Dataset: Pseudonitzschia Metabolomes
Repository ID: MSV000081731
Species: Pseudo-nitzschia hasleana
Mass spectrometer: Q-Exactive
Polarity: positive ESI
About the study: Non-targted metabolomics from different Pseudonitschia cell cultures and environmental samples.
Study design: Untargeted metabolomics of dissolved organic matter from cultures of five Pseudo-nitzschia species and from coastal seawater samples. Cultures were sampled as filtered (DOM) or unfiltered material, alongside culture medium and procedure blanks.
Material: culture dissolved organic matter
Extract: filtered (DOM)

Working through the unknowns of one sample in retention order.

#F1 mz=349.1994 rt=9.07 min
m/z 349.1995  100 = precursor, 291.1567  21 = C15H24NaO4+ (C3H6O lost), 331.1895  8 = C18H28NaO4+ (H2O lost), 193.0843  7 = C9H14NaO3+, 123.0807  7 = C8H11O+, 121.1014  6 = C9H13+, 204.1601  5, 81.0701  5 = C6H9+, 281.1897  4, 163.0731  4 = C8H12NaO2+, 105.0701  3 = C8H9+, 177.0898  3, 109.0651  3 = C7H9O+, 95.0857  3 = C7H11+, 261.1815  3, 331.2251  3, 131.0851  2 = C10H11+, 157.1016  2 = C12H13+, 107.0858  2 = C8H11+, 144.1386  2, 135.0810  2 = C9H11O+, 91.0542  2 = C7H7+.
Interpretation: Tentative composition C18H30NaO5+. (p = 0.65)

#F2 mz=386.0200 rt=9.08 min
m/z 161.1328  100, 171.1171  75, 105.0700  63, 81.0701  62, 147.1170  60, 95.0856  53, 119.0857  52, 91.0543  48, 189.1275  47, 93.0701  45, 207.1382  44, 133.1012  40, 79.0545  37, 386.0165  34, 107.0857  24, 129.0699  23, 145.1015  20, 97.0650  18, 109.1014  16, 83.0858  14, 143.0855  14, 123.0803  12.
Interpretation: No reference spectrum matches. No confident formula. By mass alone: 171.1171 C13H15+, 161.1328 C12H17+, 147.1170 C11H15+, 145.1015 C11H13+, 143.0855 C11H11+, 133.1012 C10H13+, 129.0699 C10H9+, 123.0803 C8H11O+, 119.0857 C9H11+, 109.1014 C8H13+, 107.0857 C8H11+, 105.0700 C8H9+, 97.0650 C6H9O+, 95.0856 C7H11+, 93.0701 C7H9+, 91.0543 C7H7+, 83.0858 C6H11+, 81.0701 C6H9+, 79.0545 C6H7+. Commonly read as 91.0543 (benzyl or tropylium), though other structures fit.

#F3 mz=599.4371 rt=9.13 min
m/z 117.0912  100 = C6H13O2+, 175.1330  36 = C9H19O3+, 115.0751  16 = C6H11O2+, 447.3476  11, 131.0706  9 = C6H11O3+.
Interpretation: [M+H]+ of C30H62O11; best candidate, uncertain: PPG (10), CC(O)COC(C)COC(C)COC(C)COC(C)COC(C)COC(C)COC(C)COC(C)COC(C)CO. (p = 0.50).
Chance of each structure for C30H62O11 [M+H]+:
PPG (10), CC(O)COC(C)COC(C)COC(C)COC(C)COC(C)COC(C)COC(C)COC(C)COC(C)CO (50%)
CC(O)COC(C)COC(C)COC(C)COC(C)COCC(C)OCC(C)OCC(C)OCC(C)OCC(C)O (9%)
not listed (41%)

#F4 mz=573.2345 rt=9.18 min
m/z 347.2194  100 = C19H32NaO4+, 145.0862  12 = C7H13O3+, 131.0701  8 = C6H11O3+, 133.0860  6 = C6H13O3+, 87.0443  5 = C4H7O2+, 125.0965  5 = C8H13O+, 157.1232  4 = C9H17O2+.
Interpretation: A weak lead: SQMG 16:3, C25H42O11S, [M+Na]+. Another ion of the same compound would help confirm this. (p = 0.68)

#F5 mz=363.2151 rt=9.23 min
m/z 363.2134  100 = precursor, 275.1980  40 = C16H28NaO2+ (C3H4O3 lost), 345.2045  26 = C19H30NaO4+ (H2O lost), 301.2137  14 = C18H30NaO2+ (CH2O3 lost), 317.2086  6 = C18H30NaO3+ (CH2O2 lost), 129.0546  4 = C6H9O3+, 125.0963  3 = C8H13O+, 107.0859  3 = C8H11+, 121.1014  3 = C9H13+, 93.0700  3 = C7H9+, 81.0701  3 = C6H9+, 119.0857  2 = C9H11+, 331.1912  2, 161.0961  2 = C11H13O+, 345.2411  2, 133.1013  2 = C10H13+.
Interpretation: Likely formula C19H32O5 ([M+Na]+, ion C19H32NaO5+). (p = 0.76)

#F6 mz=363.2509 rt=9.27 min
m/z 363.2516  100 = precursor, 275.1980  19 = C16H28NaO2+ (C4H8O2 lost), 345.2043  10, 301.2133  6 = C18H30NaO2+ (C2H6O2 lost), 317.2084  2 = C18H30NaO3+ (C2H6O lost), 345.2416  1 = C20H34NaO3+ (H2O lost), 81.0702  1 = C6H9+, 107.0854  1 = C8H11+, 123.0807  1 = C8H11O+.
Interpretation: Likely formula C20H36O4 ([M+Na]+, ion C20H36NaO4+). (p = 0.80)

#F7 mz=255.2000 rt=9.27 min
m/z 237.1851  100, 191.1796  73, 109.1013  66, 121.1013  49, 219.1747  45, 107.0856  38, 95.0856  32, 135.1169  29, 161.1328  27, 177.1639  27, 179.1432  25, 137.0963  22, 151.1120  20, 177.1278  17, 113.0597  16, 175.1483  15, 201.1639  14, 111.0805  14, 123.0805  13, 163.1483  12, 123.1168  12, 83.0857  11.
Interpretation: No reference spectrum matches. No confident formula.

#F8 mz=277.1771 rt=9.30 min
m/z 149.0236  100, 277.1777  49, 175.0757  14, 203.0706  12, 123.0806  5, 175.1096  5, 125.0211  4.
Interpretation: Tentative composition C15H26NaO3+. A better scan would help confirm this.

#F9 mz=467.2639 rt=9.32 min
m/z 91.0543  100 = C7H7+, 85.0285  70 = C4H5O2+, 105.0700  61 = C8H9+, 97.0285  60 = C5H5O2+, 133.1012  55 = C10H13+, 305.2106  53 = C19H29O3+, 93.0699  49 = C7H9+, 91.0390  48 = C3H7O3+, 79.0545  47 = C6H7+, 121.1012  33 = C9H13+, 131.0856  32 = C10H11+, 127.0391  32 = C6H7O3+, 81.0701  31 = C6H9+, 119.0856  31 = C9H11+, 145.1013  25 = C11H13+, 107.0856  25 = C8H11+, 147.1169  23 = C11H15+, 95.0856  22 = C7H11+, 171.1169  21 = C13H15+, 81.0337  17 = C5H5O+, 135.1168  17 = C10H15+, 117.0699  16 = C9H9+.
Interpretation: Likely the lipid MGMG 16:4 (C25H40O9, [M+H-H2O]+). (p = 0.78)

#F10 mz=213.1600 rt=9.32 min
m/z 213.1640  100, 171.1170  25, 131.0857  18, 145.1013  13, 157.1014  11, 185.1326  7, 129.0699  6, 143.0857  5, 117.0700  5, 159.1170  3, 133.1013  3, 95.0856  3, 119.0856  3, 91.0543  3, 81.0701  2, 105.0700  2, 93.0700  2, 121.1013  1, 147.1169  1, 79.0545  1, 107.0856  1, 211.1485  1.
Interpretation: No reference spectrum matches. No confident formula. By mass alone: 147.1169 C11H15+, 133.1013 C10H13+, 121.1013 C9H13+, 119.0856 C9H11+, 105.0700 C8H9+, 95.0856 C7H11+, 93.0700 C7H9+, 91.0543 C7H7+, 81.0701 C6H9+.

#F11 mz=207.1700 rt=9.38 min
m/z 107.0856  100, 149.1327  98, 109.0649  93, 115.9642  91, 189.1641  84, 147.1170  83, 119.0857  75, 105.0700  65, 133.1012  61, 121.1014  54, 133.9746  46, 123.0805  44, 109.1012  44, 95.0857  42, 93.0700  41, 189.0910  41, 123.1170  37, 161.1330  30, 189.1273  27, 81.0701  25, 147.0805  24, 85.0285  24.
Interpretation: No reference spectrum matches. No confident formula.

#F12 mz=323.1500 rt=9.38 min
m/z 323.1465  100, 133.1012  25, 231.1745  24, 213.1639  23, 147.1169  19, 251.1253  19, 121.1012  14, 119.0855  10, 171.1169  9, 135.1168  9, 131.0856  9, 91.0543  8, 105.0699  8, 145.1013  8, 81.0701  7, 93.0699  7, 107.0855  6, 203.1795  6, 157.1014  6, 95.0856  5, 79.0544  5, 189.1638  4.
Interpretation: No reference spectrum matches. Formula candidates: C17H23O6+, score 0.32. Neutral losses: C6H8O6 to 147.1169. By mass alone: 171.1169 C13H15+, 157.1014 C12H13+, 147.1169 C11H15+, 145.1013 C11H13+, 135.1168 C10H15+, 133.1012 C10H13+, 131.0856 C10H11+, 121.1012 C9H13+, 119.0855 C9H11+, 107.0855 C8H11+, 105.0699 C8H9+, 95.0856 C7H11+, 93.0699 C7H9+, 91.0543 C7H7+, 81.0701 C6H9+, 79.0544 C6H7+. Commonly read as 91.0543 (benzyl or tropylium), though other structures fit.

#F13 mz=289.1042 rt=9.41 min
m/z 289.1048  100 = precursor, 149.0599  47 = C9H9O2+, 271.1691  10, 271.2818  8, 189.1274  6, 149.0963  6 = C10H13O+, 227.2558  5, 229.1593  5, 151.0755  4 = C9H11O2+, 121.1013  4 = C9H13+, 191.1074  4 = C12H15O2+ (C2H3NaO3 lost), 147.0805  4 = C10H11O+, 105.0699  4 = C8H9+, 95.0856  4 = C7H11+, 109.0650  4 = C7H9O+, 107.0855  3 = C8H11+, 106.0865  3, 213.1279  3, 119.0858  3 = C9H11+, 173.0965  3 = C12H13O+, 88.0758  3, 133.1012  3 = C10H13+.
Interpretation: Likely formula C14H18O5 ([M+Na]+, ion C14H18NaO5+). Likely class: Benzene and substituted derivatives. Another ion of the same compound would help confirm this. (p = 0.82)

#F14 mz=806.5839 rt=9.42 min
m/z 103.0754  100 = C5H11O2+, 89.0599  56 = C4H9O2+, 117.0912  48 = C6H13O2+, 398.2420  41, 101.0599  34 = C5H9O2+, 161.1177  33 = C8H17O3+, 115.0753  28 = C6H11O2+, 147.1018  28 = C7H15O3+, 133.0860  18 = C6H13O3+, 175.1329  17 = C9H19O3+, 447.3466  15, 205.1442  13 = C10H21O4+, 99.0805  12 = C6H11O+, 219.1591  12 = C11H23O4+, 75.0444  10 = C3H7O2+, 97.0649  6 = C6H9O+, 131.0699  5 = C6H11O3+, 191.1277  5 = C9H19O4+, 173.1171  5 = C9H17O3+, 87.0441  4 = C4H7O2+, 87.0805  4 = C5H11O+.
Interpretation: Tentative composition C39H84NO15+. (p = 0.65)

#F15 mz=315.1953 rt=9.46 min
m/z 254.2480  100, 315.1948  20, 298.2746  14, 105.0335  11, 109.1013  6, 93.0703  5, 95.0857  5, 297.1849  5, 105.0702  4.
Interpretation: Tentative composition C20H27O3+. Some main peaks are unassigned, so the spectrum may be mixed.
